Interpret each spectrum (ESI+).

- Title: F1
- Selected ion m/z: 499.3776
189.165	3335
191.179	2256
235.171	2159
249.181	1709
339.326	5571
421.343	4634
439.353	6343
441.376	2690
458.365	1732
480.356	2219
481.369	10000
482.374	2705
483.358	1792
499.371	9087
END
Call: Tentative composition C32H51O4+. (p = 0.81). It comes off at 839 s.
Structure candidates for C32H50O4 [M+H]+, most likely first: 0.10 COC(=O)C12CCC(C)(C)CC1(C)C1=CCC3C4(C)CCC(O)C(C)(C)C4CCC3(C)C1(C)CC2=O | 0.90 not listed
Peaks: m/z 499.371 precursor | m/z 481.369 C32H49O3+ | m/z 441.376 C30H49O2+ | m/z 439.353 C30H47O2+ | m/z 421.343 C30H45O+ | m/z 339.326 C22H43O2+ | m/z 249.181 C16H25O2+ | m/z 235.171 C15H23O2+

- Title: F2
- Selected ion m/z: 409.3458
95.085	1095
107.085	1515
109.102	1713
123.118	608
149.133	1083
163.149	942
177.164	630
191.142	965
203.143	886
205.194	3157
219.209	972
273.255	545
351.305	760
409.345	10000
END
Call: Likely formula C29H44O ([M+H]+, ion C29H45O+). (p = 0.77). It comes off at 870 s.
Peaks: m/z 409.345 precursor | m/z 351.305 C26H39+ | m/z 273.255 C20H33+ | m/z 219.209 C16H27+ | m/z 205.194 C15H25+ | m/z 203.143 C14H19O+ | m/z 191.142 C13H19O+ | m/z 109.102 C8H13+ | m/z 107.085 C8H11+ | m/z 95.085 C7H11+

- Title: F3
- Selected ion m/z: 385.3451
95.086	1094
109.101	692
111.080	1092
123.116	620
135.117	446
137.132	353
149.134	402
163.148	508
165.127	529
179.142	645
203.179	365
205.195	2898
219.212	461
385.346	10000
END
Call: Likely formula C27H44O ([M+H]+, ion C27H45O+). (p = 0.70). It comes off at 842 s.
Peaks: m/z 385.346 precursor | m/z 219.212 C16H27+ | m/z 205.195 C15H25+ | m/z 179.142 C12H19O+ | m/z 165.127 C11H17O+ | m/z 137.132 C10H17+ | m/z 111.080 C7H11O+ | m/z 109.101 C8H13+ | m/z 95.086 C7H11+

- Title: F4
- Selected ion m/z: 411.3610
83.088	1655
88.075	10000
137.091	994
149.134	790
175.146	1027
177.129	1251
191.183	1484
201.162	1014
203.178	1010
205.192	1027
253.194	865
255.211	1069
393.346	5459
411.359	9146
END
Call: Tentative composition C29H47O+. This scan alone may not settle the call. It comes off at 847 s.

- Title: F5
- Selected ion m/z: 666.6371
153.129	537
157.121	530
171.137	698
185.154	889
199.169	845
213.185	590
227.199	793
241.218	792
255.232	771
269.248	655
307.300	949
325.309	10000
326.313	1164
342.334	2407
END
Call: Candidate ion formulas, none certain: C42H84NO4+, score 0.73. Under C42H84NO4+: peaks explained: 342.334 C21H44NO2+, 325.309 C21H41O2+, 307.300 C21H39O+, 269.248 C17H33O2+, 255.232 C16H31O2+, 241.218 C15H29O2+, 227.199 C14H27O2+, 213.185 C13H25O2+, 199.169 C12H23O2+, 185.154 C11H21O2+, 171.137 C10H19O2+, 157.121 C9H17O2+, 153.129 C10H17O+. It comes off at 847 s.

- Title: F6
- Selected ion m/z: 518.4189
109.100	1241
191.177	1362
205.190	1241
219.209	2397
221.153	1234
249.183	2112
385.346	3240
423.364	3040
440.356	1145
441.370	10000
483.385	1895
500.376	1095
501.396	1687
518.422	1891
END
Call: Tentative composition C32H56NO4+. (p = 0.80). It comes off at 850 s.
Peaks: m/z 518.422 precursor | m/z 501.396 C32H53O4+ | m/z 483.385 C32H51O3+ | m/z 441.370 C30H49O2+ | m/z 440.356 C29H46NO2+ | m/z 423.364 C30H47O+ | m/z 385.346 C27H45O+ | m/z 249.183 C16H25O2+ | m/z 221.153 C14H21O2+ | m/z 219.209 C16H27+ | m/z 109.100 C8H13+

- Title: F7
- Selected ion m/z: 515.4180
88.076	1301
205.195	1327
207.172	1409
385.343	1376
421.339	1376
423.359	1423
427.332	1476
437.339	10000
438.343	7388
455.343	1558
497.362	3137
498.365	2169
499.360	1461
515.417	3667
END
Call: Tentative composition C32H55N2O3+. Another ion of the same compound would help confirm this. (p = 0.71). It comes off at 855 s.
Peaks: m/z 515.417 precursor | m/z 437.339 C30H45O2+ | m/z 427.332 C27H43N2O2+ | m/z 421.339 C25H45N2O3+ | m/z 205.195 C15H25+ | m/z 88.076 C4H10NO+

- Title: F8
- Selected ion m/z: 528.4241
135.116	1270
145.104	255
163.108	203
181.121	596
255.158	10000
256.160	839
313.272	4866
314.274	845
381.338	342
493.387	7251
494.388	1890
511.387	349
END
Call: Tentative composition C30H58NO6+. It comes off at 866 s.
Peaks: m/z 493.387 C30H53O5+ | m/z 313.272 C19H37O3+ | m/z 255.158 C14H23O4+ | m/z 181.121 C11H17O2+

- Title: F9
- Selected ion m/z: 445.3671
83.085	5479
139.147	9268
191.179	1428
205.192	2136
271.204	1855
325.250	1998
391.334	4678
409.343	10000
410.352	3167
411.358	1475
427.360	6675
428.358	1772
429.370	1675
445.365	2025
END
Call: Likely formula C29H48O3 ([M+H]+, ion C29H49O3+). Class: Steroids and steroid derivatives. (p = 0.71). It comes off at 874 s.
Peaks: m/z 445.365 precursor | m/z 427.360 C29H47O2+ | m/z 409.343 C29H45O+ | m/z 391.334 C29H43+ | m/z 271.204 C19H27O+ | m/z 139.147 C10H19+ | m/z 83.085 C6H11+

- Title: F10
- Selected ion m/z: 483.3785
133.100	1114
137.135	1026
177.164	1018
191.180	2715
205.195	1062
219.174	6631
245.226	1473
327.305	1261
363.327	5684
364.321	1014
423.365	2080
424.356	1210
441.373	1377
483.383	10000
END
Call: Tentative composition C32H51O3+. This scan alone may not settle the call. (p = 0.84). It comes off at 877 s.
Peaks: m/z 483.383 precursor | m/z 441.373 C30H49O2+ | m/z 423.365 C30H47O+ | m/z 363.327 C24H43O2+ | m/z 327.305 C24H39+ | m/z 245.226 C18H29+ | m/z 219.174 C15H23O+ | m/z 205.195 C15H25+ | m/z 133.100 C10H13+

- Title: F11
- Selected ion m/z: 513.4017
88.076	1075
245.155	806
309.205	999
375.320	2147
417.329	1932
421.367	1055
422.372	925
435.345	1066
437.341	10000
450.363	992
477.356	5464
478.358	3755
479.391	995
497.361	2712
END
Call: By mass alone: 88.076 C4H10NO+. Candidate ion formulas, none certain: C27H53N4O5+, score 0.38. It comes off at 853 s.

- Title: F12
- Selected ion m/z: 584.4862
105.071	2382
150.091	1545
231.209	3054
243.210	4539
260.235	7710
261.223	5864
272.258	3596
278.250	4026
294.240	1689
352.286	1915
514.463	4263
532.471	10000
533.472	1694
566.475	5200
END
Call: Likely formula C34H65NO6 ([M+H]+, ion C34H66NO6+). (p = 0.89). It comes off at 838 s.
Peaks: m/z 566.475 C34H64NO5+ | m/z 352.286 C21H38NO3+ | m/z 294.240 C18H32NO2+ | m/z 278.250 C18H32NO+ | m/z 272.258 C16H34NO2+ | m/z 261.223 C18H29O+ | m/z 260.235 C18H30N+ | m/z 243.210 C18H27+ | m/z 231.209 C17H27+ | m/z 150.091 C9H12NO+ | m/z 105.071 C8H9+

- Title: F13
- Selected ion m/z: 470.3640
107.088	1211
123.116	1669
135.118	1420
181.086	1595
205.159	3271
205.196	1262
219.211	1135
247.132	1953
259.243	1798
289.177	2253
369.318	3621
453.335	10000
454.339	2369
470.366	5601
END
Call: Neutral losses: NH3 to 453.335. Candidate ion formulas, none certain: C30H48NO3+, score 0.84. Under C30H48NO3+: main product ions: 453.335 C30H45O3+, 369.318 C26H41O+, 289.177 C18H25O3+, 259.243 C19H31+, 247.132 C15H19O3+, 219.211 C16H27+, 205.196 C15H25+, 205.159 C14H21O+, 181.086 C10H13O3+. It comes off at 835 s.

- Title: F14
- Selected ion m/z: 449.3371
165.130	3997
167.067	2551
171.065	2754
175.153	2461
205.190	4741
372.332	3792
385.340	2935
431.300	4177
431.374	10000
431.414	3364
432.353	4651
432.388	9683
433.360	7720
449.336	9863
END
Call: The ion is C29H46NaO2+. Another ion of the same compound would help confirm this. Much of the strong signal is not assigned to this ion. It comes off at 857 s.

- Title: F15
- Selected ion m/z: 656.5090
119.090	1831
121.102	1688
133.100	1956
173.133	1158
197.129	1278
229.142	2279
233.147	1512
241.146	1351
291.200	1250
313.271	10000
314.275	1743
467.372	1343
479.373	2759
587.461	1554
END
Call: Tentative composition C37H70NO8+. This scan alone may not settle the call. (p = 0.73). It comes off at 847 s.
Peaks: m/z 479.373 C29H51O5+ | m/z 467.372 C28H51O5+ | m/z 313.271 C19H37O3+ | m/z 229.142 C12H21O4+ | m/z 173.133 C13H17+ | m/z 133.100 C10H13+

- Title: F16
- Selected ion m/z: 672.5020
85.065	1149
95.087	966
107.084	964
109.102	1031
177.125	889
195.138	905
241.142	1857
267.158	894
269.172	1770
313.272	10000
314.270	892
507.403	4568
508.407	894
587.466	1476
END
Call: By mass alone: 109.102 C8H13+, 95.087 C7H11+. Candidate ion formulas, none certain: C37H70NO9+, score 0.29; C44H66NO4+, score 0.11. It comes off at 862 s.

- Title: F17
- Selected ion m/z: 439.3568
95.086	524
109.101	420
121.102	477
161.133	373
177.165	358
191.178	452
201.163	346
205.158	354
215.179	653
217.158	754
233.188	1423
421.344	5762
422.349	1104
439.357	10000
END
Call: Likely formula C30H46O2 ([M+H]+, ion C30H47O2+). (p = 0.83). It comes off at 874 s.
Peaks: m/z 439.357 precursor | m/z 421.344 C30H45O+ | m/z 233.188 C16H25O+ | m/z 217.158 C15H21O+ | m/z 215.179 C16H23+ | m/z 205.158 C14H21O+ | m/z 201.163 C15H21+ | m/z 109.101 C8H13+ | m/z 95.086 C7H11+

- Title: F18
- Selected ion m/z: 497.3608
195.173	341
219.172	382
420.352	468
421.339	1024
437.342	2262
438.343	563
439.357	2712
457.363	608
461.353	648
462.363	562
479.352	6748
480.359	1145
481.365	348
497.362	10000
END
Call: Likely formula C30H50O4 ([M+Na]+, ion C30H50NaO4+). Another ion of the same compound would help confirm this. (p = 0.78). It comes off at 835 s.
Peaks: m/z 497.362 precursor | m/z 479.352 C30H48NaO3+ | m/z 421.339 C28H46NaO+

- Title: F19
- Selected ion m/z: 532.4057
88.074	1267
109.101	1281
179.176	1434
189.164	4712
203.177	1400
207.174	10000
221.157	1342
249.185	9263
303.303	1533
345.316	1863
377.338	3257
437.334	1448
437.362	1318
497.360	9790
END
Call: Likely formula C32H50O5 ([M+NH4]+, ion C32H54NO5+). This scan alone may not settle the call. (p = 0.75). It comes off at 850 s.
Peaks: m/z 497.360 C32H49O4+ | m/z 437.362 C27H49O4+ | m/z 377.338 C25H45O2+ | m/z 345.316 C24H41O+ | m/z 303.303 C22H39+ | m/z 249.185 C16H25O2+ | m/z 207.174 C14H23O+ | m/z 109.101 C8H13+

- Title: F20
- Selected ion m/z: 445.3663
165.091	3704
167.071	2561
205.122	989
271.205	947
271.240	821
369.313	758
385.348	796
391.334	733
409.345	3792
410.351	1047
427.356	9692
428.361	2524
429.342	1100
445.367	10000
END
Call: Likely formula C29H48O3 ([M+H]+, ion C29H49O3+). (p = 0.83). It comes off at 834 s.
Peaks: m/z 445.367 precursor | m/z 427.356 C29H47O2+ | m/z 409.345 C29H45O+ | m/z 391.334 C29H43+ | m/z 385.348 C27H45O+ | m/z 369.313 C26H41O+ | m/z 271.240 C20H31+ | m/z 271.205 C19H27O+ | m/z 205.122 C13H17O2+ | m/z 167.071 C9H11O3+ | m/z 165.091 C10H13O2+

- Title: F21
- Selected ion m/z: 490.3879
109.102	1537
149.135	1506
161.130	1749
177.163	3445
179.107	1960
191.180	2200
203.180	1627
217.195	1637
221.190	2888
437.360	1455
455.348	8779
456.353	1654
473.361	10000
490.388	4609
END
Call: Tentative composition C30H52NO4+. (p = 0.81). It comes off at 848 s.
Peaks: m/z 490.388 precursor | m/z 473.361 C30H49O4+ | m/z 455.348 C30H47O3+ | m/z 437.360 C27H49O4+ | m/z 221.190 C15H25O+ | m/z 217.195 C16H25+ | m/z 179.107 C11H15O2+ | m/z 109.102 C8H13+

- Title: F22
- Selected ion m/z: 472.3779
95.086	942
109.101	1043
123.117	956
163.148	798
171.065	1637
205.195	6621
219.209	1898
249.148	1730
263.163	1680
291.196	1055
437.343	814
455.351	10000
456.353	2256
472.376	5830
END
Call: Tentative composition C30H50NO3+. Another ion of the same compound would help confirm this. (p = 0.87). It comes off at 852 s.
Peaks: m/z 472.376 precursor | m/z 455.351 C30H47O3+ | m/z 437.343 C30H45O2+ | m/z 291.196 C18H27O3+ | m/z 263.163 C16H23O3+ | m/z 249.148 C15H21O3+ | m/z 219.209 C16H27+ | m/z 205.195 C15H25+ | m/z 109.101 C8H13+ | m/z 95.086 C7H11+

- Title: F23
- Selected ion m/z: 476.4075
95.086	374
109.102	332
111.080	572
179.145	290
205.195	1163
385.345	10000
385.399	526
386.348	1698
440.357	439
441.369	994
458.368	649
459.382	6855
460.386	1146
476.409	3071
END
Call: Tentative composition C30H54NO3+. (p = 0.57). It comes off at 839 s.
Peaks: m/z 476.409 precursor | m/z 459.382 C30H51O3+ | m/z 441.369 C30H49O2+ | m/z 385.345 C27H45O+ | m/z 205.195 C15H25+ | m/z 111.080 C7H11O+

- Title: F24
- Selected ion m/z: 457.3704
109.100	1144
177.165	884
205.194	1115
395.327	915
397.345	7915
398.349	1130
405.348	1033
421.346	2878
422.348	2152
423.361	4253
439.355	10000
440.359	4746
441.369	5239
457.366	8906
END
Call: Tentative composition C30H49O3+. Another ion of the same compound would help confirm this. (p = 0.66). It comes off at 882 s.
Peaks: m/z 457.366 precursor | m/z 439.355 C30H47O2+ | m/z 421.346 C30H45O+ | m/z 397.345 C28H45O+ | m/z 395.327 C28H43O+ | m/z 205.194 C15H25+ | m/z 109.100 C8H13+

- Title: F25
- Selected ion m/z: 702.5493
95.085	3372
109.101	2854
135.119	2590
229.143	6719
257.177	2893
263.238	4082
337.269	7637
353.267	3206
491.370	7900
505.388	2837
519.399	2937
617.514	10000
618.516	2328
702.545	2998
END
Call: Tentative composition C39H76NO9+. (p = 0.67). It comes off at 873 s.
Peaks: m/z 702.545 precursor | m/z 353.267 C21H37O4+ | m/z 337.269 C21H37O3+ | m/z 263.238 C18H31O+ | m/z 229.143 C12H21O4+ | m/z 109.101 C8H13+ | m/z 95.085 C7H11+

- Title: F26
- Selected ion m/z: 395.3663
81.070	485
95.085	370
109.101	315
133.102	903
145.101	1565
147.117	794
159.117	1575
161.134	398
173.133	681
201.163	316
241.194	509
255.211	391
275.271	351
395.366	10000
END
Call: Tentative composition C29H47+. (p = 0.88). It comes off at 871 s.
Structure candidates, most likely first: 0.19 Ikshusterol, CCC(CCC(C)C1CCC2C3C(O)C=C4CC(O)CCC4(C)C3CCC12C)C(C)C as [M+H-2H2O]+ | 0.04 Stigmast-4-ene-3,6-diol, CCC(CCC(C)C1CCC2C3CC(O)C4=CC(O)CCC4(C)C3CCC12C)C(C)C as [M+H-2H2O]+ | 0.04 CCC(CCC(C)C1CCC2C3C=CC4=CC=CCC4(C)C3CCC12C)C(C)C as [M+H]+ | 0.73 not listed
Peaks: m/z 395.366 precursor | m/z 275.271 C20H35+ | m/z 255.211 C19H27+ | m/z 241.194 C18H25+ | m/z 201.163 C15H21+ | m/z 173.133 C13H17+ | m/z 159.117 C12H15+ | m/z 147.117 C11H15+ | m/z 145.101 C11H13+ | m/z 133.102 C10H13+ | m/z 109.101 C8H13+ | m/z 95.085 C7H11+ | m/z 81.070 C6H9+

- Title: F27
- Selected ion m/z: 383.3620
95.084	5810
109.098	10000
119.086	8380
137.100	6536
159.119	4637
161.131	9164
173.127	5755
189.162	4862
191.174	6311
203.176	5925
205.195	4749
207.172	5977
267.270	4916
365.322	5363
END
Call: No confident match or formula. It comes off at 851 s.

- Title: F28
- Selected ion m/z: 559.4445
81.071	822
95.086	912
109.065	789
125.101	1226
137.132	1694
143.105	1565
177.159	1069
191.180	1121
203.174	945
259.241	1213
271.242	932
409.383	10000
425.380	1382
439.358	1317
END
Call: By mass alone: 95.086 C7H11+, 81.071 C6H9+. Candidate ion formulas, none certain: C34H59N2O4+, score 0.15. It comes off at 866 s.

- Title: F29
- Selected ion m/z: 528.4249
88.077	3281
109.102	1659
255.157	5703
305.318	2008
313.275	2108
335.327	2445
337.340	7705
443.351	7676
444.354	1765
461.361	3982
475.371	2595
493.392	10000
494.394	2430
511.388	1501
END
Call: The ion is C30H58NO6+. This scan alone may not settle the call. (p = 0.92). It comes off at 836 s.
Peaks: m/z 493.392 C30H53O5+ | m/z 461.361 C29H49O4+ | m/z 443.351 C29H47O3+ | m/z 335.327 C23H43O+ | m/z 313.275 C19H37O3+ | m/z 305.318 C22H41+ | m/z 255.157 C14H23O4+ | m/z 109.102 C8H13+

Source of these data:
Organism: Euphorbia fiherenensis
MS platform: Maxis II q-TOF
Preparation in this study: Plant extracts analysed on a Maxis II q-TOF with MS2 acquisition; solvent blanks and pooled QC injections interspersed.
Dataset: Various plant parts
